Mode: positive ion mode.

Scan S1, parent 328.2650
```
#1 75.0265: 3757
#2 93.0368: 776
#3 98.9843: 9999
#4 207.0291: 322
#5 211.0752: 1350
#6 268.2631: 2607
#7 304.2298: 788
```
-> Ion formula probably C19H38NOS+. This ion alone may not settle the call. Some main peaks are unassigned, so the spectrum may be mixed. Retention 491 s.

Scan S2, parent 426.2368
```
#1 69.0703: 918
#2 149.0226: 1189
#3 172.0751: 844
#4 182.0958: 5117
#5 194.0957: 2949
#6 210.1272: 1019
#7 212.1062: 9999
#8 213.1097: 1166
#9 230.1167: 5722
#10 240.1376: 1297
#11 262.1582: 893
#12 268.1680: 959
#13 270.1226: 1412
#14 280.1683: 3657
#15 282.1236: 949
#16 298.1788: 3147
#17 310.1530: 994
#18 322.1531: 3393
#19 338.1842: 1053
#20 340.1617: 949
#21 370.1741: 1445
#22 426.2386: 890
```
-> C24H32N3O4+; most likely C24H31N3O4 as [M+H]+. No structure assigned. Retention 491 s.
Peak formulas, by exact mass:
  m/z 69.0703 C5H9+
  m/z 149.0226 C8H5O3+
  m/z 172.0751 C11H10NO+
  m/z 182.0958 C13H12N+
  m/z 194.0957 C14H12N+
  m/z 210.1272 C15H16N+
  m/z 212.1062 C14H14NO+
  m/z 230.1167 C14H16NO2+
  m/z 240.1376 C16H18NO+
  m/z 262.1582 C19H20N+
  m/z 270.1226 C15H16N3O2+
  m/z 280.1683 C19H22NO+
  m/z 282.1236 C16H16N3O2+
  m/z 298.1788 C19H24NO2+
  m/z 426.2386 C24H32N3O4+ (precursor)

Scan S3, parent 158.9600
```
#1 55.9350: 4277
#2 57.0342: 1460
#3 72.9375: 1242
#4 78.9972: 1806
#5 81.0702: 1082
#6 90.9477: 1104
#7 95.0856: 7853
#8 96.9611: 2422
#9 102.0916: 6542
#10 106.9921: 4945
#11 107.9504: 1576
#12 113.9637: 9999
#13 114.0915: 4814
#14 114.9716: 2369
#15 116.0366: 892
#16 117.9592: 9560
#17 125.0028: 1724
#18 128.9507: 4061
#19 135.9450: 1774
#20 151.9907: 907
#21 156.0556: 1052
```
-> Likely iron adduct ion: FeC3H5NO3+. Retention 493 s.

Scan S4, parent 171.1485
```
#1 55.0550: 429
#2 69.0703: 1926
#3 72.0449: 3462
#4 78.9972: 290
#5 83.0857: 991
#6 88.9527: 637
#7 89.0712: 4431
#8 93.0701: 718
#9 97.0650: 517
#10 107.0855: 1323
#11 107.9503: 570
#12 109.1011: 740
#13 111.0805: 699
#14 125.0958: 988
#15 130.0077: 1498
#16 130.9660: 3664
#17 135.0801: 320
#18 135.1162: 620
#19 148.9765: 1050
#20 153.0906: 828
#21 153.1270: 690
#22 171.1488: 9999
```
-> Tentatively 3-Cyclohexyl-1,1-dimethylurea, CN(C)C(=O)NC1CCCCC1 or a related isomer (C9H18N2O, [M+H]+). Retention 493 s.
Candidates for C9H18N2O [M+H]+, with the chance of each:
  3-Cyclohexyl-1,1-dimethylurea, CN(C)C(=O)NC1CCCCC1 0.41
  not listed 0.59
Peak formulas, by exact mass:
  m/z 55.0550 C4H7+
  m/z 69.0703 C5H9+
  m/z 72.0449 C3H6NO+ loss of C6H13N
  m/z 83.0857 C6H11+ loss of C3H8N2O
  m/z 89.0712 C3H9N2O+ loss of C6H10
  m/z 93.0701 C7H9+ loss of C2H10N2O
  m/z 97.0650 C6H9O+ loss of C3H10N2
  m/z 107.0855 C8H11+ loss of CH8N2O
  m/z 109.1011 C8H13+ loss of CH6N2O
  m/z 111.0805 C7H11O+ loss of C2H8N2
  m/z 125.0958 C8H13O+ loss of CH6N2
  m/z 171.1488 C9H19N2O+ (precursor)

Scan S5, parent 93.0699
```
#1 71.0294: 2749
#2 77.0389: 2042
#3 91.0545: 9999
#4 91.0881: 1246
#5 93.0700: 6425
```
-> Ion formula probably C7H9+. Possibly formed in the source. Retention 493 s.

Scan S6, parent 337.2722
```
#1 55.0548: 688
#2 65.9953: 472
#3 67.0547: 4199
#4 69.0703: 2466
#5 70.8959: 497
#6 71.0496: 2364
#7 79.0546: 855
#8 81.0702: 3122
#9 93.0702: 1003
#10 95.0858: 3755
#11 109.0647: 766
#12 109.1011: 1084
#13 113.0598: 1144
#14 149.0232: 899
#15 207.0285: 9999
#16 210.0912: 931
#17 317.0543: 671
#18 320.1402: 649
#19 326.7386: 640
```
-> Ion formula C21H37O3+; adduct and structure open. Retention 494 s.
Peak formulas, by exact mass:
  m/z 55.0548 C4H7+
  m/z 67.0547 C5H7+
  m/z 69.0703 C5H9+
  m/z 71.0496 C4H7O+
  m/z 79.0546 C6H7+
  m/z 81.0702 C6H9+
  m/z 93.0702 C7H9+
  m/z 95.0858 C7H11+
  m/z 109.0647 C7H9O+
  m/z 109.1011 C8H13+
  m/z 113.0598 C6H9O2+

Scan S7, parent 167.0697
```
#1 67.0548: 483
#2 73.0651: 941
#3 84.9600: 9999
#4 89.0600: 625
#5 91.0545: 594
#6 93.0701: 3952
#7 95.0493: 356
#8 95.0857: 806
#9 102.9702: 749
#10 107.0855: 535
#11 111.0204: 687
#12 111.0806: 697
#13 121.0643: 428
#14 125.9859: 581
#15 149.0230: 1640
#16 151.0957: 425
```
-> C9H11O3+; most likely C9H10O3 as [M+H]+. No structure assigned. Some main peaks are unassigned, so the spectrum may be mixed. Retention 495 s.

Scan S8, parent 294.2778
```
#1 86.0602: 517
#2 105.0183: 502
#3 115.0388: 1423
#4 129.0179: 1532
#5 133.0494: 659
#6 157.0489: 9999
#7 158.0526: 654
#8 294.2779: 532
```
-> Ion formula C19H36NO+; adduct and structure open. A better scan would help confirm this. Some main peaks are unassigned, so the spectrum may be mixed. Retention 495 s.

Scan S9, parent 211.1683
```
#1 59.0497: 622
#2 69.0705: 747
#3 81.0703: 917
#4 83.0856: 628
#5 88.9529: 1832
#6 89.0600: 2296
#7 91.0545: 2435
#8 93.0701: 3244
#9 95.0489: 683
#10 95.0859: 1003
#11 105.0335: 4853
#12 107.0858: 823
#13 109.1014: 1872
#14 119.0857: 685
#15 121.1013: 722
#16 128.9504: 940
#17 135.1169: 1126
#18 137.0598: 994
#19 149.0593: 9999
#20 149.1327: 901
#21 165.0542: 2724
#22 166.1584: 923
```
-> Ion formula C13H23O2+; adduct and structure open. A better scan would help confirm this. Retention 496 s.

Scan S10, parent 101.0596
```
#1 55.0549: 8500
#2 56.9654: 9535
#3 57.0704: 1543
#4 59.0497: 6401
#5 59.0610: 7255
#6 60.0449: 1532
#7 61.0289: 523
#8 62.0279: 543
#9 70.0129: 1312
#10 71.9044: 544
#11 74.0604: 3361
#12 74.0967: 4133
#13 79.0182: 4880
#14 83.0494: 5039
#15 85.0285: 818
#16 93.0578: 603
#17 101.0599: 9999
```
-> C5H9O2+; most likely C5H8O2 as [M+H]+. No structure assigned. Retention 497 s.

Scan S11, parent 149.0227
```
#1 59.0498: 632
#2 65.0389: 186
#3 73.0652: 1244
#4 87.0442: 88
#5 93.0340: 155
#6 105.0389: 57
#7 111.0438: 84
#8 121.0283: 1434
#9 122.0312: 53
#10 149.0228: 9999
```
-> Ion formula C8H5O3+; adduct and structure open. Retention 497 s.

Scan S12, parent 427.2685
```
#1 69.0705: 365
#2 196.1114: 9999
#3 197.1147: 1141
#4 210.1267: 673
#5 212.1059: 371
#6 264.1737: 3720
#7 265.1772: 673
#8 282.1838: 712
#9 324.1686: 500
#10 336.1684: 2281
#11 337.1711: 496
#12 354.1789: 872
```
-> Ion formula probably C24H35N4O3+. This ion alone may not settle the call. Retention 497 s.
Peak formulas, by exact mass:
  m/z 196.1114 C14H14N+
  m/z 210.1267 C15H16N+
  m/z 264.1737 C19H22N+

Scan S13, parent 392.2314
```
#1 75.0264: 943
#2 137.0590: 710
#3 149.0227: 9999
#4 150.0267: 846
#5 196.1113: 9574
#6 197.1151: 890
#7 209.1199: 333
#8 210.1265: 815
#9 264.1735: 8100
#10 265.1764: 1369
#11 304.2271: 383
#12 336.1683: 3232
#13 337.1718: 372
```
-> C24H30N3O2+; most likely C24H29N3O2 as [M+H]+. No structure assigned. Retention 497 s.
Peak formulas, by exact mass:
  m/z 137.0590 C8H9O2+
  m/z 196.1113 C14H14N+
  m/z 264.1735 C19H22N+

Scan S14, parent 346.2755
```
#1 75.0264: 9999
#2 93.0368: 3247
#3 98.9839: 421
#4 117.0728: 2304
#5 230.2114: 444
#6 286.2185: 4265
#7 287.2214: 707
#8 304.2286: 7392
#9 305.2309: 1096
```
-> Ion formula probably C19H40NO2S+. A better scan would help confirm this. Retention 498 s.
Peak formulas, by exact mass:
  m/z 75.0264 C3H7S+
  m/z 93.0368 C3H9OS+
  m/z 117.0728 C6H13S+
  m/z 230.2114 C13H28NO2+

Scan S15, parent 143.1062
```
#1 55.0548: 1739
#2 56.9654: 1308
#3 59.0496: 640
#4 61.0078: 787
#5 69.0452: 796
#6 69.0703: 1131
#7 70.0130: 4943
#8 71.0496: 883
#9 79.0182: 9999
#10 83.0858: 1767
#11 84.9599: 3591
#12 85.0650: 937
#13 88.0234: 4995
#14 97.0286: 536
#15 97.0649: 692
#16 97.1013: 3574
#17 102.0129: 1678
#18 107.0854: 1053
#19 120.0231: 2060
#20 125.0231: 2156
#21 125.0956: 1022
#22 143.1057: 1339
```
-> C8H15O2+; most likely C8H14O2 as [M+H]+. No structure assigned. Some main peaks are unassigned, so the spectrum may be mixed. Retention 499 s.

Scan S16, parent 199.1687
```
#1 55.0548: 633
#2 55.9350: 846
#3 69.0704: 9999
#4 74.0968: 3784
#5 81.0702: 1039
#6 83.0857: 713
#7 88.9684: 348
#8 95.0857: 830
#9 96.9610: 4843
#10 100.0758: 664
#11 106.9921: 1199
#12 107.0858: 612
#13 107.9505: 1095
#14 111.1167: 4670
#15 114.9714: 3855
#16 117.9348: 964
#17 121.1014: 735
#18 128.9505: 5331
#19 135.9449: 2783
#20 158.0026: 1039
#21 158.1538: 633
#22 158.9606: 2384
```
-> C12H23O2+; most likely C12H22O2 as [M+H]+. No structure assigned. Some main peaks are unassigned, so the spectrum may be mixed. Retention 500 s.

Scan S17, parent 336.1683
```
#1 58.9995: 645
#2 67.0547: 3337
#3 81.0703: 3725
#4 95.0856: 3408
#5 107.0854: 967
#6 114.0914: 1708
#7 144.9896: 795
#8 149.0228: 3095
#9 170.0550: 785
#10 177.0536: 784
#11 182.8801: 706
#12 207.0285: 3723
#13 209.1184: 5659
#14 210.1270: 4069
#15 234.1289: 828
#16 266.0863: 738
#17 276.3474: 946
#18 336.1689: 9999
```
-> Fragments with one fitting formula: 114.0914 C6H12NO+, 107.0854 C8H11+, 95.0856 C7H11+, 81.0703 C6H9+, 67.0547 C5H7+. Retention 500 s.

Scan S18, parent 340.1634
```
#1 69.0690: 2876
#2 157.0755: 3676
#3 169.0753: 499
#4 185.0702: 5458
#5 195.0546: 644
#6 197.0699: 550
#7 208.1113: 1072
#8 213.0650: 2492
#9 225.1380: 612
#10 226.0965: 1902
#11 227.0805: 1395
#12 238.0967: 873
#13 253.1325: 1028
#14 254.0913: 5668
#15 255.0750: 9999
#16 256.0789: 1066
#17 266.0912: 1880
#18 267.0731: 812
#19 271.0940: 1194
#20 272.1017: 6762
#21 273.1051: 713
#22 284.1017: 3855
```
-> C19H22N3O3+; most likely C19H21N3O3 as [M+H]+. No structure assigned. Retention 502 s.
Candidates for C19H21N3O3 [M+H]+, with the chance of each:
  C=CC(C)(C)c1[nH]c2ccccc2c1C=C1NC(=O)C(C)(O)NC1=O 0.16
  Cristatumin A, C=CC(C)(C)c1[nH]c2ccccc2c1C=C1NC(=O)C(CO)NC1=O 0.06
  not listed 0.78
Peak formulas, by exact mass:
  m/z 69.0690 C5H9+
  m/z 157.0755 C10H9N2+
  m/z 169.0753 C11H9N2+
  m/z 185.0702 C11H9N2O+
  m/z 195.0546 C12H7N2O+
  m/z 197.0699 C12H9N2O+
  m/z 208.1113 C15H14N+
  m/z 213.0650 C12H9N2O2+
  m/z 225.1380 C15H17N2+
  m/z 226.0965 C13H12N3O+
  m/z 227.0805 C13H11N2O2+
  m/z 238.0967 C14H12N3O+
  m/z 253.1325 C16H17N2O+ loss of C3H5NO2
  m/z 254.0913 C14H12N3O2+ loss of C5H10O
  m/z 266.0912 C15H12N3O2+ loss of C4H10O
  m/z 271.0940 C14H13N3O3+•
  m/z 272.1017 C14H14N3O3+ loss of C5H8
  m/z 284.1017 C15H14N3O3+ loss of C4H8

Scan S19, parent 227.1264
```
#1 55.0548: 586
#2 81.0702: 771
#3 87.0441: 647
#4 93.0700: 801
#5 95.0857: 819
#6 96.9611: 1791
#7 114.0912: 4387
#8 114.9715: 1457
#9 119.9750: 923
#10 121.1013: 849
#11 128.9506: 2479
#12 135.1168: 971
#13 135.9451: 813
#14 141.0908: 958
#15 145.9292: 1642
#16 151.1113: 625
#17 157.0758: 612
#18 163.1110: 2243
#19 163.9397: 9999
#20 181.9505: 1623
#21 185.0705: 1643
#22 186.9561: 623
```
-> Ion formula probably C12H19O4+. Some main peaks are unassigned, so the spectrum may be mixed. Retention 502 s.

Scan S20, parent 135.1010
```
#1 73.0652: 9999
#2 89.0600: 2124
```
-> Likely 2-(2-Ethoxyethoxy)ethanol, CCOCCOCCO (C6H14O3, [M+H]+). Retention 503 s.
Candidates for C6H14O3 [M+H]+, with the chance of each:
  2-(2-Ethoxyethoxy)ethanol, CCOCCOCCO 0.80
  not listed 0.20
Peak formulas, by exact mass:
  m/z 73.0652 C4H9O+ loss of C2H6O2
  m/z 89.0600 C4H9O2+ loss of C2H6O

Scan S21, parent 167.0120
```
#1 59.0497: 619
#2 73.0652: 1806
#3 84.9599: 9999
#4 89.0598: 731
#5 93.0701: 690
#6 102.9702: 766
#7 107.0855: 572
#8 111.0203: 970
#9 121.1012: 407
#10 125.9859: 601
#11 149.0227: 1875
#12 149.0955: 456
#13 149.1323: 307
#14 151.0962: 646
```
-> Fragments with one fitting formula: 59.0497 C3H7O+. Retention 503 s.

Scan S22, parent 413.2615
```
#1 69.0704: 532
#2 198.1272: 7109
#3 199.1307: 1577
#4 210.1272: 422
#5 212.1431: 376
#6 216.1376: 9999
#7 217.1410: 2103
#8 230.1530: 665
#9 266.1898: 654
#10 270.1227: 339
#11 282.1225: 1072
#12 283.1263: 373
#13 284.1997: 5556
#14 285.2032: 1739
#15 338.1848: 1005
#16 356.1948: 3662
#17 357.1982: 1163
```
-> C24H34N3O3+; most likely C24H33N3O3 as [M+H]+. No structure assigned. What was isolated is the M+1 isotope of that ion. Retention 503 s.

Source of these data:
Organisms in the study include: Bacteria, Fungi
Mass spectrometer: Q Exactive Plus
Material: building material coupon swab
Setting: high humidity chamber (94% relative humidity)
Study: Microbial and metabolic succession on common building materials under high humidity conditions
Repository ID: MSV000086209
